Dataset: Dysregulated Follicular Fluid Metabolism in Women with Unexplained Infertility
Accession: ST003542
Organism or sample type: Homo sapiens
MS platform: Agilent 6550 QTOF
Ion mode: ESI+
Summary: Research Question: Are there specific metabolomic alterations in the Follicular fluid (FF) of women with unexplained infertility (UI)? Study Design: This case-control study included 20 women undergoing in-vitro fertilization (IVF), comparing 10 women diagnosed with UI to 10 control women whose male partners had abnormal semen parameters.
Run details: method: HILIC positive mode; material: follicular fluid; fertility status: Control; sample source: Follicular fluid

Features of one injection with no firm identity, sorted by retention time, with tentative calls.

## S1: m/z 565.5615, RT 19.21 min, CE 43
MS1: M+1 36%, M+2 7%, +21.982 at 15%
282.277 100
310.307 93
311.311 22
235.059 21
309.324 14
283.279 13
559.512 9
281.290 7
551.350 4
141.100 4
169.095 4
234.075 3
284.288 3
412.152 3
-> Tentatively N-[2-(hexadecanoylamino)ethyl]octadecanamide, CCCCCCCCCCCCCCCCCC(=O)NCCNC(=O)CCCCCCCCCCCCCCC or a related isomer (C36H72N2O2, [M+H]+). Likely class: Fatty Acyls. Estimated probability 0.65.
Peak assignments: 282.277 C18H36NO+; 309.324 C20H41N2+; 310.307 C20H40NO+
Candidates for C36H72N2O2 [M+H]+, with the chance of each: N-[2-(hexadecanoylamino)ethyl]octadecanamide, CCCCCCCCCCCCCCCCCC(=O)NCCNC(=O)CCCCCCCCCCCCCCC 0.65; none of these 0.35

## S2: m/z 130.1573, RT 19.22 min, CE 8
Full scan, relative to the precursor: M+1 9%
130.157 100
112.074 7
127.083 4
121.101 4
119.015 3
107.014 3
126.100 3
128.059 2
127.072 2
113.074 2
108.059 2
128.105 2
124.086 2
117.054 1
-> No annotation.

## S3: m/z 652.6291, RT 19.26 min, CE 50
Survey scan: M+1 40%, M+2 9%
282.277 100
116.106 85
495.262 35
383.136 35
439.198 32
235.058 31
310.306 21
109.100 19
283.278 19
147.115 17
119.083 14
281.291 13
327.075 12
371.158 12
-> Fragments with one fitting formula: 147.115 C11H15+, 109.100 C8H13+.

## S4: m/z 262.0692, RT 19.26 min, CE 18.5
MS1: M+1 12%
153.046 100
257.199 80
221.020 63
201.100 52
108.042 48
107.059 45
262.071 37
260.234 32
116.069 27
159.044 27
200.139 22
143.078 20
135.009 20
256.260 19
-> Fragments with one fitting formula: 107.059 C6H7N2+.

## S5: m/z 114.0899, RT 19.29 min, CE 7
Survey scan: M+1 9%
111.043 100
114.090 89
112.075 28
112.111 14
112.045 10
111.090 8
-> Ion formula probably C6H12NO+. Possibly formed in the source.

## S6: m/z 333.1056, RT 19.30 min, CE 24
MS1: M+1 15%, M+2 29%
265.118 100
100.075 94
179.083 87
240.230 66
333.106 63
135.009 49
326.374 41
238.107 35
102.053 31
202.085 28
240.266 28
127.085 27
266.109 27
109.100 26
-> Fragments with one fitting formula: 109.100 C8H13+.

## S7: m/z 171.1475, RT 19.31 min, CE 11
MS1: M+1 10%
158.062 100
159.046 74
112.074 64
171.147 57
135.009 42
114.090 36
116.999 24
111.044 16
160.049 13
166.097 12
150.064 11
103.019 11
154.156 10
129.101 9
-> Losses from the precursor: C3H9N to 112.074.

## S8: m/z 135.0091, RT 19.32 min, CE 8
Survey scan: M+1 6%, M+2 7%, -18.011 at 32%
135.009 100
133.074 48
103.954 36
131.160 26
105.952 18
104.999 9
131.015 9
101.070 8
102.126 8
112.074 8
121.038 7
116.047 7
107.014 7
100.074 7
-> Losses from the precursor: CO to 107.014, CH2O to 104.999.

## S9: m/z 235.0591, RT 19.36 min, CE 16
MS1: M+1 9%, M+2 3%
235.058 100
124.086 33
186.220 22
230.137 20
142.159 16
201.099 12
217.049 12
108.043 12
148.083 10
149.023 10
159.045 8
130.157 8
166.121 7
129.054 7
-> Losses from the precursor: H2O to 217.049. Fragments with one fitting formula: 124.086 C6H10N3+.

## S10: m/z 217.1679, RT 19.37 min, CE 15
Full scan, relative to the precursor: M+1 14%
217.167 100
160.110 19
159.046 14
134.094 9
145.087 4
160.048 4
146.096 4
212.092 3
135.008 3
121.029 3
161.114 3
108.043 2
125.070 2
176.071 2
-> Fragments with one fitting formula: 160.110 C11H14N+, 146.096 C10H12N+, 134.094 C9H12N+.

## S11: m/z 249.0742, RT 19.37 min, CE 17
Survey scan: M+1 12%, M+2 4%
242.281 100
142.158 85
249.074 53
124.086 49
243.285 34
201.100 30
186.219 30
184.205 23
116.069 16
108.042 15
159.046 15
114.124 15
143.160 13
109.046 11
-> Fragments with one fitting formula: 124.086 C6H10N3+, 116.069 C5H10NO2+.

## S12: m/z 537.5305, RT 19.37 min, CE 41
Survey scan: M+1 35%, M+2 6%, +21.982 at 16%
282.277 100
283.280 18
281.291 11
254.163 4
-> Tentatively N-[2-(hexadecanoylamino)ethyl]hexadecanamide, CCCCCCCCCCCCCCCC(=O)NCCNC(=O)CCCCCCCCCCCCCCC or a related isomer (C34H68N2O2, [M+H]+). A better scan would help confirm this. Estimated probability 0.61.
Peak assignments: 282.277 C18H36NO+
Candidates for C34H68N2O2 [M+H]+, with the chance of each: N-[2-(hexadecanoylamino)ethyl]hexadecanamide, CCCCCCCCCCCCCCCC(=O)NCCNC(=O)CCCCCCCCCCCCCCC 0.61; 2-hexyl-N-[2-(2-hexyldecanoylamino)ethyl]decanamide, CCCCCCCCC(CCCCCC)C(=O)NCCNC(=O)C(CCCCCC)CCCCCCCC 0.03; none of these 0.36

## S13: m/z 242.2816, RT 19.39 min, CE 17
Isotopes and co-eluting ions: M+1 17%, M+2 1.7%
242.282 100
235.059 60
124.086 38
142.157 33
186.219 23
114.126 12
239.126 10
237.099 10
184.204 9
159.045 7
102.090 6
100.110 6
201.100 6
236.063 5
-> Ion formula probably C16H36N+.

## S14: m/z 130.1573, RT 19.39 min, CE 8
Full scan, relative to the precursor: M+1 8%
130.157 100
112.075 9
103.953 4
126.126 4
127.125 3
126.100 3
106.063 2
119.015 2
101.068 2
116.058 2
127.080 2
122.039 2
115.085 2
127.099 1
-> Unassigned.

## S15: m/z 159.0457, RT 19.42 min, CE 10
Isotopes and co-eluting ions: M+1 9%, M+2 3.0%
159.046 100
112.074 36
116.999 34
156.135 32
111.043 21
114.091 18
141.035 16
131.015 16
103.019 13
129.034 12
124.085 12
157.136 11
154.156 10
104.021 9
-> Losses from the precursor: H2O to 141.035, C2H4 to 131.015, C3H6 to 116.999, CH4S to 111.043.
